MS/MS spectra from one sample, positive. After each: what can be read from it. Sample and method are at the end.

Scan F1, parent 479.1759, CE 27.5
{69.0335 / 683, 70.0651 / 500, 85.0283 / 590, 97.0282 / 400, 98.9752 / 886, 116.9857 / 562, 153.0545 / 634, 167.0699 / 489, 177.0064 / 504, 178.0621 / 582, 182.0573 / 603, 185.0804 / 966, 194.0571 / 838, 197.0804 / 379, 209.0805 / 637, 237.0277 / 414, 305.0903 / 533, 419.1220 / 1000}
By mass alone: 153.0545 C8H9O3+, 97.0282 C5H5O2+, 85.0283 C4H5O2+, 70.0651 C4H8N+, 69.0335 C4H5O+. Often a marker: 70.0651 (proline immonium); isomers are possible.

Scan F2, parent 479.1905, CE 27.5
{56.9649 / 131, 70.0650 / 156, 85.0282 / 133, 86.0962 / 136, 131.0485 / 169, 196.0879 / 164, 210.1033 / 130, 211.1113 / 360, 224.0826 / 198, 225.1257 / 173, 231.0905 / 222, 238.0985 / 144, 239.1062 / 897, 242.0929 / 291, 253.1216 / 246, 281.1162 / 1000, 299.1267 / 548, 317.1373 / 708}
Precursor loses C6H10O5 to 317.1373, C6H12O6 to 299.1267. By mass alone: 86.0962 C5H12N+, 85.0282 C4H5O2+, 70.0650 C4H8N+. Often a marker: 70.0650 (proline immonium); isomers are possible.

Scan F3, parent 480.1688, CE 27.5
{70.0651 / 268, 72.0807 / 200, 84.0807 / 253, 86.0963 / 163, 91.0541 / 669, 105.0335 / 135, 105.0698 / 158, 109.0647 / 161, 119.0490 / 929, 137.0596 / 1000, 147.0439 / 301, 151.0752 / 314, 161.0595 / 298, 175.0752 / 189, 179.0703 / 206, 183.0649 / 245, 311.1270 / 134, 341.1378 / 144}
Ion C23H30NO8S+, likely [M+H]+ of C23H29NO8S; structure open.
Ranked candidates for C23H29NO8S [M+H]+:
  COc1cc(C(SCC(N)C(=O)O)C(CO)Oc2ccc(C=CCO)cc2OC)ccc1O (in silico) 16%
  other 84%
Annotated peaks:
  341.1378 = C20H21O5+ (loss of C3H9NO3S)
  311.1270 = C19H19O4+ (loss of C4H11NO4S)
  183.0649 = C9H11O4+
  179.0703 = C10H11O3+
  175.0752 = C11H11O2+
  161.0595 = C10H9O2+
  151.0752 = C9H11O2+
  147.0439 = C9H7O2+
  137.0596 = C8H9O2+
  119.0490 = C8H7O+
  109.0647 = C7H9O+
  105.0698 = C8H9+
  105.0335 = C7H5O+
  91.0541 = C7H7+
  86.0963 = C5H12N+
  84.0807 = C5H10N+
  72.0807 = C4H10N+
  70.0651 = C4H8N+

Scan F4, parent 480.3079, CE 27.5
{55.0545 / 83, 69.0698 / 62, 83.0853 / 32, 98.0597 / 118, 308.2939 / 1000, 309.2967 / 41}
Tentatively GP-NAE 18:1, CCCCCCCCC=CCCCCCCCC(=O)NCCOP(=O)(O)OCC(O)CO or a related isomer (C23H46NO7P, [M+H]+).
Ranked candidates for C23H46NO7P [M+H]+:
  GP-NAE 18:1, CCCCCCCCC=CCCCCCCCC(=O)NCCOP(=O)(O)OCC(O)CO 60%
  CCCCCCCCC=CCCCCCCCC(=O)C(CN)OP(=O)(O)OCC(O)CO 4%
  other 36%
Annotated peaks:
  308.2939 = C20H38NO+ (loss of C3H9O6P)
  98.0597 = C5H8NO+
  69.0698 = C5H9+
  55.0545 = C4H7+

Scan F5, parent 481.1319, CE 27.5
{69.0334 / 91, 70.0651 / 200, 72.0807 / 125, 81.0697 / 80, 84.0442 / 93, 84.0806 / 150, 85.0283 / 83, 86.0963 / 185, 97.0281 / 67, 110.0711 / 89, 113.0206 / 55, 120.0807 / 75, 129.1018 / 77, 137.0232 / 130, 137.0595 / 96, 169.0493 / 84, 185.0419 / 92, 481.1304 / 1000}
By mass alone: 169.0493 C8H9O4+, 129.1018 C6H13N2O+, 120.0807 C8H10N+, 110.0711 C5H8N3+, 97.0281 C5H5O2+, 86.0963 C5H12N+, 85.0283 C4H5O2+, 84.0806 C5H10N+, 84.0442 C4H6NO+, 81.0697 C6H9+, 72.0807 C4H10N+, 70.0651 C4H8N+, 69.0334 C4H5O+. Often a marker: 120.0807 (phenylalanine immonium), 110.0711 (histidine immonium), 86.0963 (leucine or isoleucine immonium); isomers are possible.

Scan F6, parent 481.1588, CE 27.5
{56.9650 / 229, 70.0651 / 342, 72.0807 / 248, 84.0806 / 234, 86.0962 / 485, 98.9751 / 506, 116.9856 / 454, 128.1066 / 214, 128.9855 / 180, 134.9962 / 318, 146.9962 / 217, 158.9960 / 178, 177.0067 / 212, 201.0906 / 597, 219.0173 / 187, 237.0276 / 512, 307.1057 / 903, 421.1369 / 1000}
Precursor loses C2H4O2 to 421.1369. By mass alone: 128.1066 C7H14NO+, 86.0962 C5H12N+, 84.0806 C5H10N+, 72.0807 C4H10N+, 70.0651 C4H8N+. Often a marker: 86.0962 (leucine or isoleucine immonium), 84.0806 (lysine or pipecolate immonium), 70.0651 (proline immonium); isomers are possible.

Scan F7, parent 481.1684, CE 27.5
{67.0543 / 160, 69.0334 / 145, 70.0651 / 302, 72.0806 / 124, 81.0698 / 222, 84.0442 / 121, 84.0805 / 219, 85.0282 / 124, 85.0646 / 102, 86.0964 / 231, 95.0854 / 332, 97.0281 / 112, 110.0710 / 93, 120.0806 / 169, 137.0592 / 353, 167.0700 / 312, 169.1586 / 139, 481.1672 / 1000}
By mass alone: 169.1586 C11H21O+, 120.0806 C8H10N+, 110.0710 C5H8N3+, 97.0281 C5H5O2+, 95.0854 C7H11+, 86.0964 C5H12N+, 85.0646 C5H9O+, 85.0282 C4H5O2+, 84.0805 C5H10N+, 84.0442 C4H6NO+, 81.0698 C6H9+, 72.0806 C4H10N+, 70.0651 C4H8N+, 69.0334 C4H5O+, 67.0543 C5H7+. Often a marker: 120.0806 (phenylalanine immonium), 110.0710 (histidine immonium), 86.0964 (leucine or isoleucine immonium); isomers are possible.

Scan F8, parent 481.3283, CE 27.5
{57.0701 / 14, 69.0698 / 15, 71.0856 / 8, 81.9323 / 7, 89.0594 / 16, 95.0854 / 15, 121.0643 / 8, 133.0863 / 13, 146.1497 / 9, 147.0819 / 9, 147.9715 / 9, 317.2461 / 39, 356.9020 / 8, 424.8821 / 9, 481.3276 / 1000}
By mass alone: 133.0863 C6H13O3+, 121.0643 C8H9O+, 95.0854 C7H11+, 89.0594 C4H9O2+, 71.0856 C5H11+, 69.0698 C5H9+, 57.0701 C4H9+. Often a marker: 133.0863 (polyethylene glycol unit), 89.0594 (polyethylene glycol unit); isomers are possible. Tentative formulas, best first: C24H50O7P+ (score 0.47, explains 64%).

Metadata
Organism listed for the study: Manihot esculenta
MS platform: Q Exactive
Project: Reference metabolome of Manihot esculenta, several tissues, redundant spectra removed
